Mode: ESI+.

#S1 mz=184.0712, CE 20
m/z=53.9968, y=23, assignment=C2NO+ (C3H15O3P lost)
m/z=70.0636, y=100, assignment=C4H8N+ (CH7O4P lost)
m/z=122.0707, y=23
m/z=143.1357, y=23
m/z=146.1868, y=23
Annotation: The ion is C5H15NO4P+. This scan alone may not settle the call. Estimated probability 0.94. Eluted at 855 s.

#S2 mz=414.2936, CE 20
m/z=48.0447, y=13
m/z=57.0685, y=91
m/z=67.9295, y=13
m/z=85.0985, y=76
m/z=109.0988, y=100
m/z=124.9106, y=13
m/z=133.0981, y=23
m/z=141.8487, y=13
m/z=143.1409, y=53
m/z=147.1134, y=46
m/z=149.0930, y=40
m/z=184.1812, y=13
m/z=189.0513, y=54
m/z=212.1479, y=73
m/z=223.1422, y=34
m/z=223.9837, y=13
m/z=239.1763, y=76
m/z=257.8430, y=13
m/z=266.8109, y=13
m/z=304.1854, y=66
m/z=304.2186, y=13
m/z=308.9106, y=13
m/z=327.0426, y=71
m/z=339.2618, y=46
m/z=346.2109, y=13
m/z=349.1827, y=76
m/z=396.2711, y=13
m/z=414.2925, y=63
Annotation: Mass differences fit C2H5NO2 to 339.2618. By mass alone: 57.0685 C4H9+. Formula candidates: C21H40N3O5+ 0.12. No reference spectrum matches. Eluted at 854 s.

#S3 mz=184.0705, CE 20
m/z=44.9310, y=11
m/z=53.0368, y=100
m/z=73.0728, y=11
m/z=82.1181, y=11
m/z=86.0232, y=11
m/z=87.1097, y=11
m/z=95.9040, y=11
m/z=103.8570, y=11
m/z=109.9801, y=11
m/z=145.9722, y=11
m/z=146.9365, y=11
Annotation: Tentative composition C5H15NO4P+. This scan alone may not settle the call. Eluted at 856 s.

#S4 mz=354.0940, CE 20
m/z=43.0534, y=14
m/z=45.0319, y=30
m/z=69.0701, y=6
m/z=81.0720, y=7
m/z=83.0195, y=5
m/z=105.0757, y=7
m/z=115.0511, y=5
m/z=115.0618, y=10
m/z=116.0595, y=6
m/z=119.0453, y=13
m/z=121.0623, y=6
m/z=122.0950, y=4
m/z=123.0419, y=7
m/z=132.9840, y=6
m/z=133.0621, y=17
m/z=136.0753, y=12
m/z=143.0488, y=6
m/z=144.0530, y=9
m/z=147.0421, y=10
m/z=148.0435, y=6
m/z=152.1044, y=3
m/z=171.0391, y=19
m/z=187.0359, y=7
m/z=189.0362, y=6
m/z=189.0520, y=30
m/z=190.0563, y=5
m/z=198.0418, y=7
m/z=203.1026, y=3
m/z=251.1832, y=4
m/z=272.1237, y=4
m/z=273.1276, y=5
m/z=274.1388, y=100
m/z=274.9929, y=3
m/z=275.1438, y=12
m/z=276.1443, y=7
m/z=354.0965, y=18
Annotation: The ion is C16H20NO6S+. This scan alone may not settle the call. Much of the strong signal is not assigned to this ion. Eluted at 854 s.

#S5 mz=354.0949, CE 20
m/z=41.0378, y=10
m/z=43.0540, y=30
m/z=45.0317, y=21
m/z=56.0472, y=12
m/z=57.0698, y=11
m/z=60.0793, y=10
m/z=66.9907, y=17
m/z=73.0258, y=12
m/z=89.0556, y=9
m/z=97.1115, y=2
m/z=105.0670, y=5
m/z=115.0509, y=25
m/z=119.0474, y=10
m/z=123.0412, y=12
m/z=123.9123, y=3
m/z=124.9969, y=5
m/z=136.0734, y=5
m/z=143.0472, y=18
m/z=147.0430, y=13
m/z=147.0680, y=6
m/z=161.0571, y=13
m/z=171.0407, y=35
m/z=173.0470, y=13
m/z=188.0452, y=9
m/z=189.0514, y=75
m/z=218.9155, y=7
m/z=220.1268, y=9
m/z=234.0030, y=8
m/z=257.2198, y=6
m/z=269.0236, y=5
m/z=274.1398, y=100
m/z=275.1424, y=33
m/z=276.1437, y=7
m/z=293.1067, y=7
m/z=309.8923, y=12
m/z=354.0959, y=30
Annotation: Likely formula C16H19NO6S ([M+H]+, ion C16H20NO6S+). Eluted at 853 s.

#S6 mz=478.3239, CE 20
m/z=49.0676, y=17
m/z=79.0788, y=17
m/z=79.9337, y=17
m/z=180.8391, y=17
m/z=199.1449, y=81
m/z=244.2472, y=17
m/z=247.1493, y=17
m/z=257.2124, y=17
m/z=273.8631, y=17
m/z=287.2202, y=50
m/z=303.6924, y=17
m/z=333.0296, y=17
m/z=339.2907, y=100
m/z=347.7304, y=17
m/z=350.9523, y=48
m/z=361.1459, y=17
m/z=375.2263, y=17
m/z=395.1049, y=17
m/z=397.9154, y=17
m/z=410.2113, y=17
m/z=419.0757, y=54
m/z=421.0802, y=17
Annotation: Tentative composition C24H49NO6P+. This scan alone may not settle the call. Much of the strong signal is not assigned to this ion. Eluted at 853 s.

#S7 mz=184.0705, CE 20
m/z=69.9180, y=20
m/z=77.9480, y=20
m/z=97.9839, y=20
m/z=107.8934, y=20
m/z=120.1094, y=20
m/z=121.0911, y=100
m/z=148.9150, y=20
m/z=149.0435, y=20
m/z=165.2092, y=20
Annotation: The ion is C5H15NO4P+. This scan alone may not settle the call. Much of the strong signal is not assigned to this ion. Eluted at 855 s.

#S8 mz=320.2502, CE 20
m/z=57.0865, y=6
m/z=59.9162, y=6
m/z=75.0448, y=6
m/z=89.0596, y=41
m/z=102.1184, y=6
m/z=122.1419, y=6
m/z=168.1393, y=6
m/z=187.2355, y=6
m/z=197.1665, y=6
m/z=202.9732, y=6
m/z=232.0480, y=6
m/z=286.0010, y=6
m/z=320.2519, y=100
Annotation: By mass alone: 89.0596 C4H9O2+, 75.0448 C3H7O2+. Possible markers: 89.0596 (polyethylene glycol unit). No formula scored well. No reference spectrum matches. Eluted at 854 s.

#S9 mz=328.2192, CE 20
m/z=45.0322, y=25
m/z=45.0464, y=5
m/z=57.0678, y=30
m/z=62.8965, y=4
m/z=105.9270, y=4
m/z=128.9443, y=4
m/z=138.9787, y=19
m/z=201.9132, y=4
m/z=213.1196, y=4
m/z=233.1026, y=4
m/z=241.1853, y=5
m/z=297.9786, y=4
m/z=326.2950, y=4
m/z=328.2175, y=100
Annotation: By mass alone: 57.0678 C4H9+, 45.0322 C2H5O+. No formula scored well. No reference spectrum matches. Eluted at 856 s.

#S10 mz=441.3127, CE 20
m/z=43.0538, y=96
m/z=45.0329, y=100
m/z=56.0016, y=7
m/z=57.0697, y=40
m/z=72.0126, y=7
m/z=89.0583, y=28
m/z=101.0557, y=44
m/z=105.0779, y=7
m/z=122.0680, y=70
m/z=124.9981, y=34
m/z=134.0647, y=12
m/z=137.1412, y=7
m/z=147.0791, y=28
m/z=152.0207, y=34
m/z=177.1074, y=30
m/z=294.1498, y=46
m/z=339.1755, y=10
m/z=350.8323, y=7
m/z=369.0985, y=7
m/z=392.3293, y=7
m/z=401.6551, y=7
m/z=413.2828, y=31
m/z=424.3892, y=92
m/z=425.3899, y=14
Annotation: Mass differences fit C2H4 to 413.2828. By mass alone: 89.0583 C4H9O2+, 57.0697 C4H9+, 45.0329 C2H5O+, 43.0538 C3H7+. Possible markers: 89.0583 (polyethylene glycol unit). No formula scored well. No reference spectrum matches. Eluted at 853 s.

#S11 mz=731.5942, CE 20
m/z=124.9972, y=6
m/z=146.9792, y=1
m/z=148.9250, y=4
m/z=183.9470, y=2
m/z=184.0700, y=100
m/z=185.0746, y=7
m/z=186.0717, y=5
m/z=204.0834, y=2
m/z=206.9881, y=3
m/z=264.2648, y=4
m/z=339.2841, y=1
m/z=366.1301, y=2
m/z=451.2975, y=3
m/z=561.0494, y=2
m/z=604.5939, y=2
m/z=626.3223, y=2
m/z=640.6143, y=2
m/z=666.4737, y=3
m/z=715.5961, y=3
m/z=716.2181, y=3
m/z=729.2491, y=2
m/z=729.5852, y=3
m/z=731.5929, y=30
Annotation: The ion is C41H84N2O6P+. This scan alone may not settle the call. Eluted at 856 s.

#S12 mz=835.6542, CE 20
m/z=43.0534, y=36, assignment=C3H7+
m/z=124.9967, y=22
m/z=146.9802, y=41
m/z=151.1478, y=30, assignment=C11H19+
m/z=173.1284, y=25
m/z=184.0706, y=23
m/z=185.0738, y=20
m/z=207.1373, y=19, assignment=C13H19O2+
m/z=254.0662, y=27
m/z=334.1296, y=21
m/z=364.2075, y=24
m/z=388.3606, y=28
m/z=533.9360, y=21
m/z=570.5040, y=27
m/z=577.5044, y=26
m/z=579.5309, y=26
m/z=605.5396, y=23
m/z=606.5464, y=23
m/z=611.5861, y=18
m/z=634.5829, y=21
m/z=641.5978, y=24
m/z=651.5182, y=20
m/z=652.5932, y=100
m/z=653.5382, y=22
m/z=653.5964, y=35
m/z=654.6048, y=21
m/z=655.5995, y=26
m/z=774.5585, y=21
m/z=775.5680, y=21
m/z=776.4139, y=23
m/z=776.5886, y=24, assignment=C44H84NNaO6P+ (C3H9N lost)
m/z=783.5566, y=31
m/z=799.9186, y=29
m/z=833.5578, y=28
m/z=833.6400, y=26
m/z=835.6619, y=64, assignment=C47H93N2NaO6P+ precursor
Annotation: Probably SM 42:2;O2, C47H93N2O6P, as [M+Na]+. Another ion of the same compound would help confirm this. Estimated probability 0.81. Eluted at 856 s.

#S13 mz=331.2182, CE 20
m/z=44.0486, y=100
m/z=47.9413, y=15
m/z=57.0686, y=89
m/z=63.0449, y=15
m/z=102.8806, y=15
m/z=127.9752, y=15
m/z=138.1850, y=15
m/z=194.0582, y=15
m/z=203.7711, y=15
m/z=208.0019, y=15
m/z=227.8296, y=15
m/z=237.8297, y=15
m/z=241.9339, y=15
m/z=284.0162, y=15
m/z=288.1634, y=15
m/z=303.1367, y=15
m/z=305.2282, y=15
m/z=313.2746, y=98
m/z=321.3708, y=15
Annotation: By mass alone: 63.0449 C2H7O2+, 57.0686 C4H9+, 44.0486 C2H6N+. No formula scored well. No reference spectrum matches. Eluted at 853 s.

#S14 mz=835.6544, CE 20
m/z=146.9795, y=33
m/z=329.2318, y=18
m/z=330.9168, y=10
m/z=339.2887, y=16
m/z=384.1725, y=14
m/z=398.2640, y=23
m/z=398.8218, y=11
m/z=466.2756, y=9
m/z=546.2525, y=13
m/z=575.4929, y=16
m/z=605.5262, y=10
m/z=629.5414, y=11
m/z=645.5261, y=14
m/z=649.5164, y=9
m/z=650.5788, y=20
m/z=651.5196, y=24
m/z=651.5757, y=26
m/z=652.5166, y=10
m/z=652.5872, y=100
m/z=653.5732, y=13
m/z=653.5968, y=35
m/z=654.6006, y=24
m/z=679.6107, y=17
m/z=730.9180, y=11
m/z=732.0407, y=12
m/z=767.5709, y=10
m/z=774.5612, y=16
m/z=775.5208, y=12
m/z=776.5180, y=11
m/z=776.5408, y=12
m/z=776.5837, y=43, assignment=C44H84NNaO6P+ (C3H9N lost)
m/z=777.5882, y=9
m/z=779.5513, y=13
m/z=823.5334, y=15
m/z=833.6347, y=11
m/z=835.6548, y=86, assignment=C47H93N2NaO6P+ precursor
Annotation: A weak lead: SM 42:2;O2, C47H93N2O6P, [M+Na]+. Another ion of the same compound would help confirm this. Estimated probability 0.68. Eluted at 854 s.

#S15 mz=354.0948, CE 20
m/z=41.0487, y=10
m/z=45.0331, y=50, assignment=C2H5O+
m/z=46.0506, y=5
m/z=46.0644, y=14, assignment=C2H8N+
m/z=57.0675, y=11
m/z=67.0527, y=9, assignment=C5H7+
m/z=69.0326, y=16, assignment=C4H5O+
m/z=105.0653, y=17
m/z=115.0510, y=28
m/z=115.9864, y=5
m/z=117.0440, y=7
m/z=120.0781, y=11
m/z=123.0396, y=11
m/z=124.9988, y=13
m/z=137.0801, y=16, assignment=C5H13O4+
m/z=143.0472, y=14, assignment=C10H7O+
m/z=147.0395, y=26
m/z=151.0978, y=13
m/z=152.1041, y=16
m/z=160.0479, y=11
m/z=161.0581, y=16, assignment=C10H9O2+ (C6H11NO4S lost)
m/z=170.0076, y=7, assignment=C6H4NO5+ (C10H16OS lost)
m/z=171.0437, y=20, assignment=C11H7O2+ (C5H13NO4S lost)
m/z=182.0787, y=3
m/z=184.0702, y=21
m/z=185.0739, y=9
m/z=189.0514, y=41, assignment=C11H9O3+ (C5H11NO3S lost)
m/z=190.0547, y=22
m/z=239.2349, y=11
m/z=251.1589, y=8
m/z=251.9749, y=3
m/z=269.0081, y=21, assignment=C11H9O6S+ (C5H11N lost)
m/z=273.1402, y=9
m/z=274.1401, y=100, assignment=C16H20NO3+ (SO3 lost)
m/z=296.2941, y=8
m/z=354.0955, y=70, assignment=C16H20NO6S+ precursor
Annotation: Likely formula C16H19NO6S ([M+H]+, ion C16H20NO6S+). This scan alone may not settle the call. Estimated probability 0.88. Eluted at 854 s.

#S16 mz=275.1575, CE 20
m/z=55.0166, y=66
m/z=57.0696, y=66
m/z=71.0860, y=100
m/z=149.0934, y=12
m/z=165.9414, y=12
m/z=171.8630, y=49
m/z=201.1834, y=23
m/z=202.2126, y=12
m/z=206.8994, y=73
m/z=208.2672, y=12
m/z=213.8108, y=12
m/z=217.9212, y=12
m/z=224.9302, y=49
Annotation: By mass alone: 71.0860 C5H11+, 57.0696 C4H9+, 55.0166 C3H3O+. No formula scored well. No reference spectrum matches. Eluted at 854 s.

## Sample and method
Organism or sample type: Homo sapiens
Acquired on: Bruker TIMS tof MS
Material: urine
Extract: untreated raw urine
Run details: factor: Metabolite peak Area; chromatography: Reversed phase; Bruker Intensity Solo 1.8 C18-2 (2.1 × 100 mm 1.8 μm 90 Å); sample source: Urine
Dataset: Evaluation of FASP protocol for a mass spectrometry based multiomics analysis of urine sample
